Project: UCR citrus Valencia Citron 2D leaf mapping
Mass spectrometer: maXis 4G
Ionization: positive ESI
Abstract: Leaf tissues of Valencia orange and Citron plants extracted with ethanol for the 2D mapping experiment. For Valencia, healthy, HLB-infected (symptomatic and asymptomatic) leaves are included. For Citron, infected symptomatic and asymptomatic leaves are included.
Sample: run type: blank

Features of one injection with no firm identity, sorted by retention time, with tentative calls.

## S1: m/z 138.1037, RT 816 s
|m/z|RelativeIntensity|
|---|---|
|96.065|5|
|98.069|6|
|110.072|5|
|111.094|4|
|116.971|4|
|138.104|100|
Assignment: Ion formula C7H12N3+; adduct and structure open. This scan alone may not settle the call.

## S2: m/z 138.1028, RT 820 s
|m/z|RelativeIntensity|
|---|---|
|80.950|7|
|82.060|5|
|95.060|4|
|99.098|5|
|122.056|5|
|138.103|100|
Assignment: Tentative composition C7H12N3+. This scan alone may not settle the call.

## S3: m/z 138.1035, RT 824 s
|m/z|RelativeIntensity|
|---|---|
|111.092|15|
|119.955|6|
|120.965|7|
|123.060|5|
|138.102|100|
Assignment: Tentative composition C7H12N3+. This scan alone may not settle the call.

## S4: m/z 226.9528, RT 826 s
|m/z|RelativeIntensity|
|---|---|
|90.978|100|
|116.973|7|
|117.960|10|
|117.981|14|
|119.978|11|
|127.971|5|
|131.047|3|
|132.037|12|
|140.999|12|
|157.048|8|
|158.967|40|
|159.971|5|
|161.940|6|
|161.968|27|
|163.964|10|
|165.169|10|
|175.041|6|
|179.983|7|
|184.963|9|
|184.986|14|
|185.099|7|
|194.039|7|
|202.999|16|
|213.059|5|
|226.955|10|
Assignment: Reads as inorganic or metal-containing ion. This scan alone may not settle the call. Estimated probability 0.76.

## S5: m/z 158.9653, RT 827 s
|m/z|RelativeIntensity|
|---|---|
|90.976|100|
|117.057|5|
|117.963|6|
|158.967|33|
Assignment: Reads as salt cluster ion (C2H2O4Na3+). This scan alone may not settle the call. Estimated probability 0.95.

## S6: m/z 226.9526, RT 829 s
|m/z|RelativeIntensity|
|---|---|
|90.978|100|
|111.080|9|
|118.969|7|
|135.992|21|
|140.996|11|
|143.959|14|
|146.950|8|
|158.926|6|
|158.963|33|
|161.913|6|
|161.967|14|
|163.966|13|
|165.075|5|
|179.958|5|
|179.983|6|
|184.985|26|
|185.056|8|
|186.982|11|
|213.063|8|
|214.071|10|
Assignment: Reads as inorganic or metal-containing ion. This scan alone may not settle the call. Estimated probability 0.78.

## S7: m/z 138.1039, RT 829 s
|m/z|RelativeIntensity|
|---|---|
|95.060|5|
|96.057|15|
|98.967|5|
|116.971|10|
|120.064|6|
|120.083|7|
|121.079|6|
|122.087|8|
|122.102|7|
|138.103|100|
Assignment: Ion formula C7H12N3+; adduct and structure open. This scan alone may not settle the call.

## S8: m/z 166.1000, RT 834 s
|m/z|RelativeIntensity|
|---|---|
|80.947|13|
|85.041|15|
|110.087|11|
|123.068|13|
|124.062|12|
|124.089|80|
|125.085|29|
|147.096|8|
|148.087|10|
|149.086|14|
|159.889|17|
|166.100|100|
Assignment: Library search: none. No formula scored well. Mass differences fit C2H2O to 124.089.

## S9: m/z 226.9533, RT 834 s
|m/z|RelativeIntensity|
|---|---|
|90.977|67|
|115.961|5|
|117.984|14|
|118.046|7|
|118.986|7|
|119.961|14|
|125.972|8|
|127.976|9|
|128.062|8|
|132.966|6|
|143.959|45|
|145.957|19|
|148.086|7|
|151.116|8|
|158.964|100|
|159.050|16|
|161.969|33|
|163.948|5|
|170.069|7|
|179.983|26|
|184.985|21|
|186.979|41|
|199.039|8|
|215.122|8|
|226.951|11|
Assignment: Reads as inorganic or metal-containing ion. This scan alone may not settle the call. Estimated probability 0.70.

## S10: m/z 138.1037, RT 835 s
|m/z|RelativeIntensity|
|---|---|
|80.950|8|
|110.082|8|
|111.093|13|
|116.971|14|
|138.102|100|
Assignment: Tentative composition C7H12N3+. This scan alone may not settle the call.

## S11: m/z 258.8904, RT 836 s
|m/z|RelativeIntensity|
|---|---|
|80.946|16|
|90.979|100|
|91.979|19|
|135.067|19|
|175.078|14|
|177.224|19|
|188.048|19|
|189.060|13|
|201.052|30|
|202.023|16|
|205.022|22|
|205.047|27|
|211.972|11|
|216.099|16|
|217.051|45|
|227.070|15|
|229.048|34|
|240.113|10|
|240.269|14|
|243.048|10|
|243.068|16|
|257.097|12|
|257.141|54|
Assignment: Reads as inorganic or metal-containing ion. This scan alone may not settle the call. Estimated probability 0.69.

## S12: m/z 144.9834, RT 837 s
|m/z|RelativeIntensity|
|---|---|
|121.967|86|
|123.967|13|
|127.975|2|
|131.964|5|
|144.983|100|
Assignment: Tentative composition C5H2N2NaS+. This spectrum alone may not be enough to confirm it.

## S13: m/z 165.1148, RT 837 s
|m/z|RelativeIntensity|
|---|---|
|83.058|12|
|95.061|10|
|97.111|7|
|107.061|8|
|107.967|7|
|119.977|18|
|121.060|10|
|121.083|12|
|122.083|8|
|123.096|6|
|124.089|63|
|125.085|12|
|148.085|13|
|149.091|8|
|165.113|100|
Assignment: Tentative composition C8H13N4+. This scan alone may not settle the call.

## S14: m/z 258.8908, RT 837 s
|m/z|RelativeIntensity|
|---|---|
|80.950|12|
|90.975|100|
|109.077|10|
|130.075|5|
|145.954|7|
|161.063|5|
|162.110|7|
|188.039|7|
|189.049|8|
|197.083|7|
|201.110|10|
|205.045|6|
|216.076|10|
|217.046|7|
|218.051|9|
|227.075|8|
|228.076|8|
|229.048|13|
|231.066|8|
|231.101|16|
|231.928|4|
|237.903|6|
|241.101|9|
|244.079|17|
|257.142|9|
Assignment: Reads as inorganic or metal-containing ion. This scan alone may not settle the call. Estimated probability 0.59.

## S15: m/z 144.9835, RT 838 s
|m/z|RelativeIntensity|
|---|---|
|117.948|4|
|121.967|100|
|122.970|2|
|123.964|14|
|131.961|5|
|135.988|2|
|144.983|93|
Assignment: Reads as inorganic or metal-containing ion. Estimated probability 0.80.

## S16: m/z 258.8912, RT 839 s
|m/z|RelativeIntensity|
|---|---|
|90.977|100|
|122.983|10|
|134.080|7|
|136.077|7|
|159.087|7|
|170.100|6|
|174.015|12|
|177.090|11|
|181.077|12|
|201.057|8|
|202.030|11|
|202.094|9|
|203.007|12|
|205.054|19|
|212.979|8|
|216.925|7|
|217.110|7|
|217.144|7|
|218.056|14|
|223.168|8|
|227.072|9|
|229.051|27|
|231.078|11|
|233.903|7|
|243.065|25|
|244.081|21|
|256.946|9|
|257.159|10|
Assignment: Reads as inorganic or metal-containing ion. This scan alone may not settle the call. Estimated probability 0.61.

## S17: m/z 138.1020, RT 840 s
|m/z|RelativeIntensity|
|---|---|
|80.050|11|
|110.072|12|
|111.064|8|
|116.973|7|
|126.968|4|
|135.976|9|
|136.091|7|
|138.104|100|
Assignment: Tentative composition C7H12N3+.

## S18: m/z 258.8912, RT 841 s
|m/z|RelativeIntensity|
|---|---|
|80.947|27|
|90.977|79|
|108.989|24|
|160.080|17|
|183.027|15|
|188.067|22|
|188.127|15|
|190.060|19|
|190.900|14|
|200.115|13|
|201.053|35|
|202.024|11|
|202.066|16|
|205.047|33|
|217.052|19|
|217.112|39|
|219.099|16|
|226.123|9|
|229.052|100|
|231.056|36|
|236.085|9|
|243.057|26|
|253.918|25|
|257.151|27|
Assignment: Reads as salt cluster ion (CH5O4Cl2Na3K+). This scan alone may not settle the call. Estimated probability 0.93.

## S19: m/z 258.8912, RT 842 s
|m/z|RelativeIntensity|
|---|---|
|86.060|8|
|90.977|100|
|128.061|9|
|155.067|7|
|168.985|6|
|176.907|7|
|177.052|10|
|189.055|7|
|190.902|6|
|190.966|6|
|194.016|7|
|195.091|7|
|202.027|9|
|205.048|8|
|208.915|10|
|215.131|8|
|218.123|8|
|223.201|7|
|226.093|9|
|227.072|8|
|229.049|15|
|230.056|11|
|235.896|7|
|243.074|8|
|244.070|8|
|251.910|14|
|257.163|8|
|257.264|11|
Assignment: Reads as salt cluster ion (CH5O4Cl2Na3K+). This scan alone may not settle the call. Estimated probability 0.91.
